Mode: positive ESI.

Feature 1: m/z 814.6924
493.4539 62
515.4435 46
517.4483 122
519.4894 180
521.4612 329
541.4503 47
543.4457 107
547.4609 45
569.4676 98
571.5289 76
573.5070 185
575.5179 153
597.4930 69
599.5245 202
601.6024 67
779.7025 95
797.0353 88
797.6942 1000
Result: Best ion formula, uncertain: C51H92NO6+. RT 25.9 min.

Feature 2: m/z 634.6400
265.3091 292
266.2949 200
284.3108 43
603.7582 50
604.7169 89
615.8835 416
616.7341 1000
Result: Best ion formula, uncertain: C42H82NO2+. The selected precursor is its M+2 isotope peak. RT 25.3 min.

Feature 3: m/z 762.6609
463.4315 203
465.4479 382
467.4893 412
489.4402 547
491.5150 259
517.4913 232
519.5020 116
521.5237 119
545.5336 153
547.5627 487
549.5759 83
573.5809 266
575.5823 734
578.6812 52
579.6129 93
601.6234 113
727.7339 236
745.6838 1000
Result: Best ion formula, uncertain: C47H88NO6+. A better scan would help confirm this. RT 25.7 min.

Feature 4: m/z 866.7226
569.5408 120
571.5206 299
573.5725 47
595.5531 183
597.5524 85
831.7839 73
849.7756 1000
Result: Best ion formula, uncertain: C55H96NO6+. Some main peaks are unassigned, so the spectrum may be mixed. RT 26.0 min.

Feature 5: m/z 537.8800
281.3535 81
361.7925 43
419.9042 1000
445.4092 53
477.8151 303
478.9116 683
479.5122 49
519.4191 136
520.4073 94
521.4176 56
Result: Likely inorganic or metal-containing ion. Estimated probability 0.65. RT 25.8 min.

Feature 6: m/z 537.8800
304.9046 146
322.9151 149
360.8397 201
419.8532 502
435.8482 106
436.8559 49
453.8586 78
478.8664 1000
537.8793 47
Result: Likely inorganic or metal-containing ion. Estimated probability 0.80. RT 25.8 min.

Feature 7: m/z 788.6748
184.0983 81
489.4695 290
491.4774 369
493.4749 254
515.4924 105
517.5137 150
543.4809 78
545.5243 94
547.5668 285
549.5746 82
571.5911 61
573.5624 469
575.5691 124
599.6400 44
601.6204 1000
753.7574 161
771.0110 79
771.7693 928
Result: Best ion formula, uncertain: C49H90NO6+. RT 25.8 min.

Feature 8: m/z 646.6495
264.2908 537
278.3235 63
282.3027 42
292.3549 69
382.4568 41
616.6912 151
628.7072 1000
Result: The ion is C43H84NO2+. A better scan would help confirm this. Some main peaks are unassigned, so the spectrum may be mixed. RT 25.7 min.

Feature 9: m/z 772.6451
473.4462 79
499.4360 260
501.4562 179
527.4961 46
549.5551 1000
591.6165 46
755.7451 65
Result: The ion is C48H86NO6+. A better scan would help confirm this. RT 25.5 min.

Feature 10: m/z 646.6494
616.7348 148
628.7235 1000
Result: The ion is C43H84NO2+. A better scan would help confirm this. Some main peaks are unassigned, so the spectrum may be mixed. RT 25.5 min.

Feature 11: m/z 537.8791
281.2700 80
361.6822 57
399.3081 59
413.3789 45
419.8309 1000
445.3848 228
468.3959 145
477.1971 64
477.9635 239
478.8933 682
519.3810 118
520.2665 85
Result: Likely inorganic or metal-containing ion. A better scan would help confirm this. Estimated probability 0.78. RT 25.6 min.

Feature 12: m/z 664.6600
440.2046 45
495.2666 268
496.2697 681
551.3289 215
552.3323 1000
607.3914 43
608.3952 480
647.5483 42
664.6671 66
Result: Best ion formula, uncertain: C43H86NO3+. Some main peaks are unassigned, so the spectrum may be mixed. RT 25.5 min.

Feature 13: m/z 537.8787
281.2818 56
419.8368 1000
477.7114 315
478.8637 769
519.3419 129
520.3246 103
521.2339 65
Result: Likely inorganic or metal-containing ion. A better scan would help confirm this. Estimated probability 0.78. RT 25.4 min.

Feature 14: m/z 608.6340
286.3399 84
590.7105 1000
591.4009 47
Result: Best ion formula, uncertain: C40H82NO2+. Some main peaks are unassigned, so the spectrum may be mixed. RT 25.3 min.

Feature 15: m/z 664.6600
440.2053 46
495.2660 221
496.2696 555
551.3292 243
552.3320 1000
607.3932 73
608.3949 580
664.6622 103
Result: Best ion formula, uncertain: C43H86NO3+. Some main peaks are unassigned, so the spectrum may be mixed. RT 25.7 min.

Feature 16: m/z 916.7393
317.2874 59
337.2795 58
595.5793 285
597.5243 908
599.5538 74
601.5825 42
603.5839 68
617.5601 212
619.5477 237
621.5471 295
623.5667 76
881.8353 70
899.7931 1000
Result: Best ion formula, uncertain: C59H98NO6+. Likely class: Glycerolipids. Estimated probability 0.80. RT 25.9 min.
Peaks: m/z 621.5471 C39H73O5+; m/z 619.5477 C43H71O2+; m/z 603.5839 C44H75+; m/z 599.5538 C44H71+; m/z 597.5243 C40H69O3+; m/z 595.5793 C42H75O+

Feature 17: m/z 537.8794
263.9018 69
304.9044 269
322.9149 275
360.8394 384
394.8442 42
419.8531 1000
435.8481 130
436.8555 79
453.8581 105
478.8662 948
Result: Likely inorganic or metal-containing ion. Estimated probability 0.80. RT 26.0 min.

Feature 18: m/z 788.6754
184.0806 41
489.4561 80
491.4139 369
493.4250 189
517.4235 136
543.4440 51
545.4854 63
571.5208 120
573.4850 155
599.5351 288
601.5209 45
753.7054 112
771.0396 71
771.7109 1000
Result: The ion is C49H90NO6+. RT 25.6 min.

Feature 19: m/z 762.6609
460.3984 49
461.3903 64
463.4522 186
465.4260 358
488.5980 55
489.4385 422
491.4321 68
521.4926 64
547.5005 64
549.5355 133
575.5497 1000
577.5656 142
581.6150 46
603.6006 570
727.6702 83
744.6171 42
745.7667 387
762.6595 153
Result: Best ion formula, uncertain: C47H88NO6+. A better scan would help confirm this. RT 25.8 min.

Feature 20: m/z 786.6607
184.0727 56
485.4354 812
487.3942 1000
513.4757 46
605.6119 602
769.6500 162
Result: Best ion formula, uncertain: C47H89NNaO6+. Another ion of the same compound would help confirm this. Estimated probability 0.64. RT 26.0 min.

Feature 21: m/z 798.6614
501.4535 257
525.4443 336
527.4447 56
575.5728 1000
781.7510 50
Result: The ion is C50H88NO6+. A better scan would help confirm this. RT 25.6 min.

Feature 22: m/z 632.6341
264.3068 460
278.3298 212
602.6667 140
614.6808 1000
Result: Likely inorganic or metal-containing ion. Estimated probability 0.80. RT 25.2 min.

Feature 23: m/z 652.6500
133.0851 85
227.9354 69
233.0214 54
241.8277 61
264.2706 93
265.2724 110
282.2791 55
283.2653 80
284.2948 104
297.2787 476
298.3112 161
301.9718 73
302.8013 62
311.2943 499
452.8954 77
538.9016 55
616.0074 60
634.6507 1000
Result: Best ion formula, uncertain: C42H84NO3+. The selected precursor is its M+2 isotope peak. Estimated probability 0.62. RT 25.4 min.

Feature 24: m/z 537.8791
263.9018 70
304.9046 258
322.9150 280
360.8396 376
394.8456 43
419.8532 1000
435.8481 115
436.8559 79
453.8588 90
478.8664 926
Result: Likely inorganic or metal-containing ion. Estimated probability 0.80. RT 25.6 min.

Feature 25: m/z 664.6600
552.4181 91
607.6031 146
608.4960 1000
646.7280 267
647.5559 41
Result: Best ion formula, uncertain: C43H86NO3+. A better scan would help confirm this. Some main peaks are unassigned, so the spectrum may be mixed. RT 25.6 min.

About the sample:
Source: Homo sapiens
Mass spectrometer: LTQ Velos ETD
Sample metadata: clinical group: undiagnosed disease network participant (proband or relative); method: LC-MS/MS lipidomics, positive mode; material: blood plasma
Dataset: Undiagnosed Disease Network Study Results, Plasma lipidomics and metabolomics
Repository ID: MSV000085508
